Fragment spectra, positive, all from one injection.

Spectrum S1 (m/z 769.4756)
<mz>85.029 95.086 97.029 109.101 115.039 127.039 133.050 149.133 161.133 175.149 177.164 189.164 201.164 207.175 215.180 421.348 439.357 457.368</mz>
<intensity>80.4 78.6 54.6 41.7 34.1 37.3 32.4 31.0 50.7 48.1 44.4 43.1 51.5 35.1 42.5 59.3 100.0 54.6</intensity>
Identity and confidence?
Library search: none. No confident formula. By mass alone: 161.133 C12H17+, 149.133 C11H17+, 115.039 C5H7O3+, 109.101 C8H13+, 95.086 C7H11+, 85.029 C4H5O2+. Retention 251 s.

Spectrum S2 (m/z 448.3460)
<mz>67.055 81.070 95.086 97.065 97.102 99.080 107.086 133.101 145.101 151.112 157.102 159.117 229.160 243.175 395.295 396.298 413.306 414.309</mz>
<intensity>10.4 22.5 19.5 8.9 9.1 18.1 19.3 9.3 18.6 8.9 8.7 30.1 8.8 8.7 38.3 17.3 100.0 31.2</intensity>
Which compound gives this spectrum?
Tentatively CC(CCCC(C)C1CCC2C3C(O)CC4=CC(=O)CCC4(C)C3CCC12C)C(=O)O or a related isomer (C27H42O4, [M+NH4]+). Likely class: Steroids and steroid derivatives. Estimated probability 0.57. Retention 255 s.
Fragment ions: 67.055 C5H7+; 81.070 C6H9+; 95.086 C7H11+; 97.065 C6H9O+; 97.102 C7H13+; 99.080 C6H11O+; 107.086 C8H11+; 133.101 C10H13+; 145.101 C11H13+; 151.112 C10H15O+; 157.102 C12H13+; 159.117 C12H15+; 229.160 C16H21O+; 243.175 C17H23O+; 395.295 C27H39O2+; 413.306 C27H41O3+
Chance of each structure for C27H42O4 [M+NH4]+: CC(CCCC(C)C1CCC2C3C(O)CC4=CC(=O)CCC4(C)C3CCC12C)C(=O)O, p=0.27; something else, p=0.73

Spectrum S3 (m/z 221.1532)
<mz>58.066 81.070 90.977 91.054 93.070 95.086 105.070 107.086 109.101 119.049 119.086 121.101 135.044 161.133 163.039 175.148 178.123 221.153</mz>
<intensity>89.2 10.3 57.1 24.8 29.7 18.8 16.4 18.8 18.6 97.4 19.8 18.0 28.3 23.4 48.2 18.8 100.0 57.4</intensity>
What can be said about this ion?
Composition C14H21O2+; not identified further. Estimated probability 0.99. Retention 262 s.
Fragment ions: 81.070 C6H9+; 91.054 C7H7+; 93.070 C7H9+; 95.086 C7H11+; 105.070 C8H9+; 107.086 C8H11+; 109.101 C8H13+; 119.049 C8H7O+; 119.086 C9H11+; 135.044 C8H7O2+; 161.133 C12H17+; 175.148 C13H19+; 221.153 precursor

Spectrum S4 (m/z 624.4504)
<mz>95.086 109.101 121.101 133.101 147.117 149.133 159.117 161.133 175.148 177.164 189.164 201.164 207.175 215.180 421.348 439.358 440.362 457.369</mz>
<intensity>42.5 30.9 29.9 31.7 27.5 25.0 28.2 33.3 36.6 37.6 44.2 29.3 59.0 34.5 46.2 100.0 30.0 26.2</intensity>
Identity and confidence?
Ion C35H62NO8+, likely [M+NH4]+ of C35H58O8; structure open. Likely class: Prenol lipids. Estimated probability 0.99. Retention 272 s.
Fragment ions: 95.086 C7H11+; 109.101 C8H13+; 133.101 C10H13+; 147.117 C11H15+; 149.133 C11H17+; 159.117 C12H15+; 161.133 C12H17+; 175.148 C13H19+; 177.164 C13H21+; 189.164 C14H21+; 201.164 C15H21+; 207.175 C14H23O+; 215.180 C16H23+; 457.369 C30H49O3+
Chance of each structure for C35H58O8 [M+NH4]+: CC1(C)CC2C3=CCC4C5(C)CCC(O)C(C)(CO)C5CCC4(C)C3(C)CCC2(C)C(OC2OCC(O)C(O)C2O)C1O, p=0.13; CC1(C)CC2C3=CCC4C5(C)CCC(O)C(C)(CO)C5CCC4(C)C3(C)CCC2(C)C(O)C1OC1OCC(O)C(O)C1O, p=0.05; something else, p=0.82

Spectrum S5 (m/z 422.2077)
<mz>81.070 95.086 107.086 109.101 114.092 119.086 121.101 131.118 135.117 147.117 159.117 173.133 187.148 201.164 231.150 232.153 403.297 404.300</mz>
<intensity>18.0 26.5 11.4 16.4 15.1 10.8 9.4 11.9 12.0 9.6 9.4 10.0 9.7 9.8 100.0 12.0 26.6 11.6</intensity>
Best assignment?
Ion C24H28N3O4+, likely [M+H]+ of C24H27N3O4; structure open. Estimated probability 0.72. Retention 278 s.
Fragment ions: 81.070 C6H9+; 95.086 C7H11+; 107.086 C8H11+; 109.101 C8H13+; 114.092 C6H12NO+; 119.086 C9H11+; 131.118 C6H15N2O+; 135.117 C10H15+; 147.117 C11H15+; 159.117 C12H15+; 173.133 C13H17+; 187.148 C14H19+; 201.164 C15H21+; 231.150 C14H19N2O+

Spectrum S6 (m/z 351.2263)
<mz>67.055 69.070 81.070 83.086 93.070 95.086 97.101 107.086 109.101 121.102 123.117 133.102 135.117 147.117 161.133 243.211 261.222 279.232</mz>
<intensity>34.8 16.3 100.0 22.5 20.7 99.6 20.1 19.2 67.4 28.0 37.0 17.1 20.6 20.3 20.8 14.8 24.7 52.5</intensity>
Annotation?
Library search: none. Ranked ion formulas (unconfirmed): C19H31N2O4+ (score 0.20, explains 100%). By mass alone: 161.133 C12H17+, 147.117 C11H15+, 135.117 C10H15+, 133.102 C10H13+, 123.117 C9H15+, 109.101 C8H13+, 107.086 C8H11+, 97.101 C7H13+, 95.086 C7H11+, 93.070 C7H9+, 83.086 C6H11+, 81.070 C6H9+, 69.070 C5H9+, 67.055 C5H7+. Retention 279 s.

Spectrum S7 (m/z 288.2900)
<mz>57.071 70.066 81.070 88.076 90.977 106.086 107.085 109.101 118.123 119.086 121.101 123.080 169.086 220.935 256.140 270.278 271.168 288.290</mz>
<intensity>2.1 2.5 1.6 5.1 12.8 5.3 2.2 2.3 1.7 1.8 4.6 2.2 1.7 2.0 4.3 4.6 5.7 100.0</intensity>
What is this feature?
Tentative composition C17H38NO2+. Estimated probability 0.84. Retention 280 s.
Fragment ions: 57.071 C4H9+; 70.066 C4H8N+; 81.070 C6H9+; 88.076 C4H10NO+; 106.086 C4H12NO2+; 107.085 C8H11+; 109.101 C8H13+; 118.123 C6H16NO+; 270.278 C17H36NO+; 288.290 precursor
Chance of each structure for C17H34O2 [M+NH4]+: Methyl hexadecanoate, CCCCCCCCCCCCCCCC(=O)OC, p=0.26; FA 17:0, CCCCCCCCCCCCCCCCC(=O)O, p=0.11; something else, p=0.63

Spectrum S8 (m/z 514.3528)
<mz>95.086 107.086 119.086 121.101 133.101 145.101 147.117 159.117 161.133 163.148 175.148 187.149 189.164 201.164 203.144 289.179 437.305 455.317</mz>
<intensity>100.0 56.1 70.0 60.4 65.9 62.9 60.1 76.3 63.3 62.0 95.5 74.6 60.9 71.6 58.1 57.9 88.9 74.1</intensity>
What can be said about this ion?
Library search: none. Ranked ion formulas (unconfirmed): C31H48NO5+ (score 0.63, explains 100%). If C31H48NO5+: main product ions: 455.317 C29H43O4+, 437.305 C29H41O3+, 289.179 C18H25O3+, 203.144 C14H19O+, 201.164 C15H21+, 189.164 C14H21+, 187.149 C14H19+, 175.148 C13H19+, 163.148 C12H19+, 161.133 C12H17+, 159.117 C12H15+, 147.117 C11H15+, 145.101 C11H13+, 133.101 C10H13+, 119.086 C9H11+, 107.086 C8H11+, 95.086 C7H11+. Retention 283 s.

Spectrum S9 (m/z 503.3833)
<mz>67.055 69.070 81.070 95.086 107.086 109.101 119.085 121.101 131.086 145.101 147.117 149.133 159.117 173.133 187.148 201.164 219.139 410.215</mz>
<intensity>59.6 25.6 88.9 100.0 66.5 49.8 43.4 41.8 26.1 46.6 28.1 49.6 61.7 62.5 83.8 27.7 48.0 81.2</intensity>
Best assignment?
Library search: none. Ranked ion formulas (unconfirmed): C30H51N2O4+ (score 0.27, explains 94%). By mass alone: 173.133 C13H17+, 159.117 C12H15+, 149.133 C11H17+, 147.117 C11H15+, 145.101 C11H13+, 131.086 C10H11+, 119.085 C9H11+, 109.101 C8H13+, 107.086 C8H11+, 95.086 C7H11+, 81.070 C6H9+, 69.070 C5H9+, 67.055 C5H7+. Retention 288 s.

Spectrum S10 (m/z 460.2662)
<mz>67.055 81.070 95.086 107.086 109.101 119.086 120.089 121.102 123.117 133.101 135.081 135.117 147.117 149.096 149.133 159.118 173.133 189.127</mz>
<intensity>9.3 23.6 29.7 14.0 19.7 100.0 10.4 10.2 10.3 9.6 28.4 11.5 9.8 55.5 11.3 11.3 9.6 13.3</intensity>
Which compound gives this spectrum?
Tentative composition C26H38NO6+. Estimated probability 0.72. Retention 292 s.
Fragment ions: 67.055 C5H7+; 81.070 C6H9+; 95.086 C7H11+; 107.086 C8H11+; 109.101 C8H13+; 119.086 C9H11+; 123.117 C9H15+; 133.101 C10H13+; 135.081 C9H11O+; 135.117 C10H15+; 147.117 C11H15+; 149.096 C10H13O+; 149.133 C11H17+; 159.118 C12H15+; 173.133 C13H17+; 189.127 C13H17O+

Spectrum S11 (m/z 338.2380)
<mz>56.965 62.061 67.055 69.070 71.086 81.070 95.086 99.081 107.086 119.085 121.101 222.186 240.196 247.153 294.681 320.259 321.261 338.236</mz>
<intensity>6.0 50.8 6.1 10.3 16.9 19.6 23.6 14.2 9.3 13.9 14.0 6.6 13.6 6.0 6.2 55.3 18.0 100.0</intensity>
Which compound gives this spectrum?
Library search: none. No confident formula. By mass alone: 119.085 C9H11+, 107.086 C8H11+, 95.086 C7H11+, 81.070 C6H9+, 71.086 C5H11+, 69.070 C5H9+, 67.055 C5H7+, 62.061 C2H8NO+. Retention 294 s.

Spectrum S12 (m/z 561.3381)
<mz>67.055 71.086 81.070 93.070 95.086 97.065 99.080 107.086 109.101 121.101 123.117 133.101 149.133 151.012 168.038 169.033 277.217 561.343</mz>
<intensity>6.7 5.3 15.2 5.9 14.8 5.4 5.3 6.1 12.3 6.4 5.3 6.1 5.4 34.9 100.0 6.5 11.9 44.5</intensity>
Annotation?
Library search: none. No confident formula. By mass alone: 149.133 C11H17+, 133.101 C10H13+, 123.117 C9H15+, 109.101 C8H13+, 107.086 C8H11+, 95.086 C7H11+, 93.070 C7H9+, 81.070 C6H9+, 71.086 C5H11+, 67.055 C5H7+. Retention 298 s.

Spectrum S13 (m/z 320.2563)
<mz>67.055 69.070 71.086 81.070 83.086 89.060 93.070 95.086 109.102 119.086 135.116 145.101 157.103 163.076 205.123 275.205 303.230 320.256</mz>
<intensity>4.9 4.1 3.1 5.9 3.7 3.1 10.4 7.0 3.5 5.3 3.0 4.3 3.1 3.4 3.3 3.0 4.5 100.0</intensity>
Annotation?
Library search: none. Ranked ion formulas (unconfirmed): C15H34N3O4+ (score 0.11, explains 83%); C18H35NNaO2+ (score 0.09, explains 83%). Mass differences fit NH3 to 303.230. By mass alone: 135.116 C10H15+, 119.086 C9H11+, 109.102 C8H13+, 95.086 C7H11+, 93.070 C7H9+, 89.060 C4H9O2+, 83.086 C6H11+, 81.070 C6H9+, 71.086 C5H11+, 69.070 C5H9+, 67.055 C5H7+. Possible markers: 89.060 (polyethylene glycol unit). Retention 301 s.

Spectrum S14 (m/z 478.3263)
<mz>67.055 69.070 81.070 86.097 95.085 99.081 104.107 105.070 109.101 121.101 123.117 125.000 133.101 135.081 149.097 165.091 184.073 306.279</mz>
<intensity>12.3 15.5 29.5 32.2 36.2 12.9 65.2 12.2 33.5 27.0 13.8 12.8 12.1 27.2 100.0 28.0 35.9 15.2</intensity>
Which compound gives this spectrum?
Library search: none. Ranked ion formulas (unconfirmed): C24H49NO6P+ (score 0.11, explains 100%). By mass alone: 133.101 C10H13+, 123.117 C9H15+, 109.101 C8H13+, 105.070 C8H9+, 104.107 C5H14NO+, 95.085 C7H11+, 86.097 C5H12N+, 81.070 C6H9+, 69.070 C5H9+, 67.055 C5H7+. Possible markers: 104.107 (choline). Retention 305 s.

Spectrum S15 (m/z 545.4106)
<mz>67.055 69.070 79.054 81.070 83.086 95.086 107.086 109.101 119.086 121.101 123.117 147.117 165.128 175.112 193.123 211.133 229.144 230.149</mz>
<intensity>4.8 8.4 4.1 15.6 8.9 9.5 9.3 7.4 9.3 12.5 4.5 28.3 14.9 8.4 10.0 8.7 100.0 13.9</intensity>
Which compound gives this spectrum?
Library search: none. No confident formula. By mass alone: 147.117 C11H15+, 119.086 C9H11+, 109.101 C8H13+, 107.086 C8H11+, 95.086 C7H11+, 83.086 C6H11+, 81.070 C6H9+, 69.070 C5H9+. Retention 307 s.

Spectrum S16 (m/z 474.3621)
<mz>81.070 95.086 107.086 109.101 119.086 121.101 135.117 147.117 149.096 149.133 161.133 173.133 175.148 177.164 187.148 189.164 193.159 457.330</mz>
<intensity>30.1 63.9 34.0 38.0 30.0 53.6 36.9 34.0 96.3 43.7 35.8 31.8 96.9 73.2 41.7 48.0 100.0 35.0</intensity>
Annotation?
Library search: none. Ranked ion formulas (unconfirmed): C26H52NO4S+ (score 0.47, explains 92%). By mass alone: 173.133 C13H17+, 161.133 C12H17+, 149.133 C11H17+, 147.117 C11H15+, 135.117 C10H15+, 119.086 C9H11+, 109.101 C8H13+, 107.086 C8H11+, 95.086 C7H11+, 81.070 C6H9+. Retention 307 s.

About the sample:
Source: Mus musculus
Acquired on: Q Exactive
Preparation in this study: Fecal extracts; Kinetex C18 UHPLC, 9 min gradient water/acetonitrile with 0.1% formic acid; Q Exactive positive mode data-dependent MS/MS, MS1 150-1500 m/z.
Material: feces
Method: C18 UHPLC, Q Exactive, positive mode
Strain: C57BL/6N
Dataset: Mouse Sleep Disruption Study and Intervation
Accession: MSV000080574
